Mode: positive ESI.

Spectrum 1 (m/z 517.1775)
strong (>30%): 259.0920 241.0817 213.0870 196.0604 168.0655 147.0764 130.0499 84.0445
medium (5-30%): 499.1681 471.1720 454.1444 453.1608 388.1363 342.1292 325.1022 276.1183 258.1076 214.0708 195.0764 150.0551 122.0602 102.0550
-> Best ion formula, uncertain: C20H29N4O12+. Class: Carboxylic acids and derivatives. Retention time: 0.4 min.
Fragment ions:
84.0445 = C4H6NO+
102.0550 = C4H8NO2+
122.0602 = C7H8NO+
130.0499 = C5H8NO3+
147.0764 = C5H11N2O3+
150.0551 = C8H8NO2+
168.0655 = C8H10NO3+
195.0764 = C9H11N2O3+
196.0604 = C9H10NO4+
213.0870 = C9H13N2O4+
214.0708 = C9H12NO5+
241.0817 = C10H13N2O5+
258.1076 = C10H16N3O5+
259.0920 = C10H15N2O6+
276.1183 = C10H18N3O6+
325.1022 = C14H17N2O7+
342.1292 = C14H20N3O7+
388.1363 = C15H22N3O9+
453.1608 = C19H25N4O9+
454.1444 = C19H24N3O10+
471.1720 = C19H27N4O10+
499.1681 = C20H27N4O11+

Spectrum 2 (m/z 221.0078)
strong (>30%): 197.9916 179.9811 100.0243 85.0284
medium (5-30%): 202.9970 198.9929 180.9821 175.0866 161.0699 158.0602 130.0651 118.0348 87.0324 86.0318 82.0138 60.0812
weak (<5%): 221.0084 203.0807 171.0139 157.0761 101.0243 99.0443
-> Not annotated. Retention time: 0.4 min.

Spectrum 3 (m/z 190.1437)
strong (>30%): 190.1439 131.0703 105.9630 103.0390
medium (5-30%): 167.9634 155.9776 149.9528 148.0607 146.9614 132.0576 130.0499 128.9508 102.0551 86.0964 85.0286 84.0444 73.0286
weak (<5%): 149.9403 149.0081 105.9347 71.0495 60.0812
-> Best ion formula, uncertain: C9H20NO3+. Retention time: 0.4 min.
Fragment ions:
60.0812 = C3H10N+
71.0495 = C4H7O+
73.0286 = C3H5O2+
84.0444 = C4H6NO+
85.0286 = C4H5O2+
86.0964 = C5H12N+
102.0551 = C4H8NO2+
103.0390 = C4H7O3+
131.0703 = C6H11O3+
190.1439 = C9H20NO3+ precursor

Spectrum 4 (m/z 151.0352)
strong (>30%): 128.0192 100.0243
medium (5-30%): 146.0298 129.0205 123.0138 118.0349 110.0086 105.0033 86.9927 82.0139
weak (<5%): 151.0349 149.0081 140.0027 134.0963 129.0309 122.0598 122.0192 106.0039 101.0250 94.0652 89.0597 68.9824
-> Likely magnesium adduct ion: MgC5H7N2O2+. Retention time: 0.4 min.

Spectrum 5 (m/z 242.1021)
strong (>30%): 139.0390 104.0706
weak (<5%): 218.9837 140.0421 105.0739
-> Likely formula C11H15NO5 ([M+H]+, ion C11H16NO5+). Retention time: 0.4 min.
Fragment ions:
104.0706 = C4H10NO2+
139.0390 = C7H7O3+
Candidates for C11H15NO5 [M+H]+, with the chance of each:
COC(=O)CCNCc1cc(C(=O)O)oc1C (0.14)
none of these (0.86)

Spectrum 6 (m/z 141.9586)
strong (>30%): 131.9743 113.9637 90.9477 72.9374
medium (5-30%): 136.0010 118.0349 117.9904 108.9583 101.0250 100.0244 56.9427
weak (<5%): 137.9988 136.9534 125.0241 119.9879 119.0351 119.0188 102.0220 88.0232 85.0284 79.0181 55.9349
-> Likely inorganic or metal-containing ion. Retention time: 0.4 min.

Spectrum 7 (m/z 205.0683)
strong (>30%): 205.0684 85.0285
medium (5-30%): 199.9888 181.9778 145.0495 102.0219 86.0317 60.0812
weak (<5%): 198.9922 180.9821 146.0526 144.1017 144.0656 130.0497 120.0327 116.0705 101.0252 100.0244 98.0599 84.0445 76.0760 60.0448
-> [M+Na]+ of C6H14O6; probably Mannitol, OCC(O)C(O)C(O)C(O)CO or a near isomer. Retention time: 0.5 min.
Fragment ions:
85.0285 = C4H5O2+
145.0495 = C6H9O4+
205.0684 = C6H14NaO6+ precursor
Candidates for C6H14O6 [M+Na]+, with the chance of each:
Mannitol, OCC(O)C(O)C(O)C(O)CO (0.80)
none of these (0.20)

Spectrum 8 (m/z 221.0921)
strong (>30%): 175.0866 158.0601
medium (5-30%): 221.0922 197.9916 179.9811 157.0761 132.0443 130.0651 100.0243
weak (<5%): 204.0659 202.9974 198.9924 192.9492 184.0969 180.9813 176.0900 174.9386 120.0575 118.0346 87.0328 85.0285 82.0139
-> Likely formula C11H12N2O3 ([M+H]+, ion C11H13N2O3+). Retention time: 0.5 min.
Fragment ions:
130.0651 = C9H8N+
132.0443 = C8H6NO+
157.0761 = C10H9N2+
158.0601 = C10H8NO+
175.0866 = C10H11N2O+
221.0922 = C11H13N2O3+ precursor
Candidates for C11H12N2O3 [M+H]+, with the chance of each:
Oxindolylalanine, NC(CC1C(=O)Nc2ccccc21)C(=O)O (0.44)
O=C(O)C1CC2c3ccccc3NOC2N1 (0.07)
O=C(O)C1CC2c3ccccc3NC2N1O (0.06)
none of these (0.43)

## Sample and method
Source given for the study: environmental samples
Instrument: Q Exactive
Preparation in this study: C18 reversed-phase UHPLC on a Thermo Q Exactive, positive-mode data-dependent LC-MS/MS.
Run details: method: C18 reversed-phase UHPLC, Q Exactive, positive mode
Study: EMP 500 Metabolomics
Keywords: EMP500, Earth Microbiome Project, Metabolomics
